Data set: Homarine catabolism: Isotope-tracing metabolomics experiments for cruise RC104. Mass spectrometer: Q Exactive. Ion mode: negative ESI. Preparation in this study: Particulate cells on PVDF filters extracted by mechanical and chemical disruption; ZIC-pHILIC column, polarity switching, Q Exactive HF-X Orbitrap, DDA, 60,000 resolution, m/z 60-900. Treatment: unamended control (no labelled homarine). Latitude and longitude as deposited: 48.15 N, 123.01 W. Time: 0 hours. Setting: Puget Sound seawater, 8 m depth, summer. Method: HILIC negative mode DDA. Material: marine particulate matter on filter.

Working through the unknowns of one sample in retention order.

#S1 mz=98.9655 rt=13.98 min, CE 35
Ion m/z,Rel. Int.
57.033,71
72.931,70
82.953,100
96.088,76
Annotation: Likely inorganic or metal-containing ion. This scan alone may not settle the call. (p = 0.78)

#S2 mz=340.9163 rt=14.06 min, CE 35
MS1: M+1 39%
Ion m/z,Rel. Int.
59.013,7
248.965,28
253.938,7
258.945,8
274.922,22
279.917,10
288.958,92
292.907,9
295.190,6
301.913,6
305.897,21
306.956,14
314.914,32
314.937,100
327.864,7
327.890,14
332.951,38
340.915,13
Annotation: Likely inorganic or metal-containing ion. (p = 0.80)

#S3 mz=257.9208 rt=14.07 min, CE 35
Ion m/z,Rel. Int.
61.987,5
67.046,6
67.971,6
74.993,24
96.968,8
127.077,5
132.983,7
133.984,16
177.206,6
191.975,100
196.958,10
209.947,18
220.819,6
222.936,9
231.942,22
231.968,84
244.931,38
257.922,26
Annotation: Likely inorganic or metal-containing ion. (p = 0.80)

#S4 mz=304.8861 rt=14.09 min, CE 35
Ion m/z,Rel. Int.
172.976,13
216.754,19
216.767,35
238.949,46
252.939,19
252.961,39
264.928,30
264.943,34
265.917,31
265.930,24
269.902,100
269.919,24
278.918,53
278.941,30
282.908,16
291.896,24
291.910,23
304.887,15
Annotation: Likely inorganic or metal-containing ion. (p = 0.80)

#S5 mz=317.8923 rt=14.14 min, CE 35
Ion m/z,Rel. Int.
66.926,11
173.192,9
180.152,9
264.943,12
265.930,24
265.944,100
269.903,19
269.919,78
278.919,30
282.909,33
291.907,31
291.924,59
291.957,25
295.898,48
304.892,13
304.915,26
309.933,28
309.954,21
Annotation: Likely inorganic or metal-containing ion. (p = 0.80)

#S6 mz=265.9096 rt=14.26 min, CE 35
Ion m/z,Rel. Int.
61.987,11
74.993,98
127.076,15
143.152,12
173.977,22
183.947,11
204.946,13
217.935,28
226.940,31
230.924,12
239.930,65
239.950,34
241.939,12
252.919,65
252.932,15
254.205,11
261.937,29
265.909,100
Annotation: Likely inorganic or metal-containing ion. (p = 0.80)

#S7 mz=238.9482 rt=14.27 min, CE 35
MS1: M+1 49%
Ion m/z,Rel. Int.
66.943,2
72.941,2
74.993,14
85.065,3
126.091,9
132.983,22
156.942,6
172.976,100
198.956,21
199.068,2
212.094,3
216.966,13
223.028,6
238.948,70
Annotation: Likely inorganic or metal-containing ion. (p = 0.80)

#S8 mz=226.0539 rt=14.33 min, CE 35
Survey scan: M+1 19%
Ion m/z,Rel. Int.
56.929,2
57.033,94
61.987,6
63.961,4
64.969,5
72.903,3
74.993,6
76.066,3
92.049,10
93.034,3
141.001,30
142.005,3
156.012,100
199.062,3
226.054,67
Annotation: Tentative composition C10H12NO3S-. The call may need more than this one scan.

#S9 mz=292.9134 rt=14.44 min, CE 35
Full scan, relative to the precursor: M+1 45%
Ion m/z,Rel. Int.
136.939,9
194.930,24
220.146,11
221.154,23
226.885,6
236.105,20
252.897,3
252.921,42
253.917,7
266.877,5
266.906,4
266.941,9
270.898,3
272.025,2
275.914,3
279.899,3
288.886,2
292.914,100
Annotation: Likely inorganic or metal-containing ion. (p = 0.80)

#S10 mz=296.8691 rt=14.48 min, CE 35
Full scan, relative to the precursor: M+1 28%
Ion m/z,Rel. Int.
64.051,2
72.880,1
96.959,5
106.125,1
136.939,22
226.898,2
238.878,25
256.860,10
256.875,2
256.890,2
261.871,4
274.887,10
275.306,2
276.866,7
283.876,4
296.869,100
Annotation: Likely inorganic or metal-containing ion. (p = 0.80)

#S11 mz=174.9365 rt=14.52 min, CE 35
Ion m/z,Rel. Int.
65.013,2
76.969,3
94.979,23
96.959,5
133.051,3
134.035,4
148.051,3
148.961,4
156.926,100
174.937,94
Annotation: Likely inorganic or metal-containing ion. (p = 0.80)

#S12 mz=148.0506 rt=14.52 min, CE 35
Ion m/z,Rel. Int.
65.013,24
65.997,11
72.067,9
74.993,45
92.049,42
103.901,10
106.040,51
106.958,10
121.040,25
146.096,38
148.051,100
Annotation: Neutral losses: HCN to 121.040, C2H2O to 106.040.

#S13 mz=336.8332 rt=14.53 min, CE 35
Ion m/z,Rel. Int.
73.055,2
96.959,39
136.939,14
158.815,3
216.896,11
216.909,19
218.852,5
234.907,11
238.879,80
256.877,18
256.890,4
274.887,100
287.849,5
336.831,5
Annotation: Likely inorganic or metal-containing ion. (p = 0.80)

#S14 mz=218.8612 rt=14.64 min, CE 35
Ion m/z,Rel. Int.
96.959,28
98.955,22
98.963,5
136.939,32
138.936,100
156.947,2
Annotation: Likely inorganic or metal-containing ion. (p = 0.80) The spectrum may be mixed.

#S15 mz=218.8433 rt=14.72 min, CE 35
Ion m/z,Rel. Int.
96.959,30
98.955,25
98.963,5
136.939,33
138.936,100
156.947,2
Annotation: Likely inorganic or metal-containing ion. (p = 0.80)

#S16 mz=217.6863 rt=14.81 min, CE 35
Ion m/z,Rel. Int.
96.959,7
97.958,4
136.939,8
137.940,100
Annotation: Likely inorganic or metal-containing ion. (p = 0.80)

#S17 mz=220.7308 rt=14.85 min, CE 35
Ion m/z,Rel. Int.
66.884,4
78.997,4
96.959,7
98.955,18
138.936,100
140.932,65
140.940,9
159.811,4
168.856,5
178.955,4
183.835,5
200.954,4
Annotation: Likely inorganic or metal-containing ion. (p = 0.80) The spectrum may be mixed.

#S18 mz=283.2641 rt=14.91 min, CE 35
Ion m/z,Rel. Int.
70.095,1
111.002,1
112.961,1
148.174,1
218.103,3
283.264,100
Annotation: Composition C18H35O2-; not identified further.

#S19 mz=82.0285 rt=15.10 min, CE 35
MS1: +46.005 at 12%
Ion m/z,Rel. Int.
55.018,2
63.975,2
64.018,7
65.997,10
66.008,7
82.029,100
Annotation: Neutral losses: H2O to 64.018, HCN to 55.018.

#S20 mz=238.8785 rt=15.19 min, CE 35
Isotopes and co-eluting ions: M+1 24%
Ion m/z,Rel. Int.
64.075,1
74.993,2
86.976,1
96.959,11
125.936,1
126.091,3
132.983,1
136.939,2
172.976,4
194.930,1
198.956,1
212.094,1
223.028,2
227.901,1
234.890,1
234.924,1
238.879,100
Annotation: Likely inorganic or metal-containing ion. (p = 0.80)

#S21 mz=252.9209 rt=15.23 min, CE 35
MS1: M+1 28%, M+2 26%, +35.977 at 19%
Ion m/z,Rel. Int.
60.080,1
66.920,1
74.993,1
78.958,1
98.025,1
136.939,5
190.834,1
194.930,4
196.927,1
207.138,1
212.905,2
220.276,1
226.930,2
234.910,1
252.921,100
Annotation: Likely inorganic or metal-containing ion. (p = 0.80)

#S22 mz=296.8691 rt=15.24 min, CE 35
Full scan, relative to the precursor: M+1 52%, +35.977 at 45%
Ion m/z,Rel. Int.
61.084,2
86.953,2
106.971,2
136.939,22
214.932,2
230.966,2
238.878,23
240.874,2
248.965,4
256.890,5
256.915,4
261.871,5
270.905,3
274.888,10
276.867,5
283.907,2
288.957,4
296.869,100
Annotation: Likely inorganic or metal-containing ion. (p = 0.80)

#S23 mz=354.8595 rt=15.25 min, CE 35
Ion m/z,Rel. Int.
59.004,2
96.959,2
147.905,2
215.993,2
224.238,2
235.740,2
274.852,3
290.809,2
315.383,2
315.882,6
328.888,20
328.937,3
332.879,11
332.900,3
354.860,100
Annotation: Likely inorganic or metal-containing ion. (p = 0.65)

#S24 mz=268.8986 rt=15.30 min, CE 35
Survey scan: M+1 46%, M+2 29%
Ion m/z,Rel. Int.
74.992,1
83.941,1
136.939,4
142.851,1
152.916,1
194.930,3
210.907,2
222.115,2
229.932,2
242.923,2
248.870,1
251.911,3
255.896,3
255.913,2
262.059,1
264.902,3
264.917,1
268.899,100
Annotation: Likely inorganic or metal-containing ion. (p = 0.80)

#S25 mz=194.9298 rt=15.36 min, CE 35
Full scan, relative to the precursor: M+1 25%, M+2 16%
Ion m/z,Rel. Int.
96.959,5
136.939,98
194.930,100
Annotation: Likely inorganic or metal-containing ion. (p = 0.80)
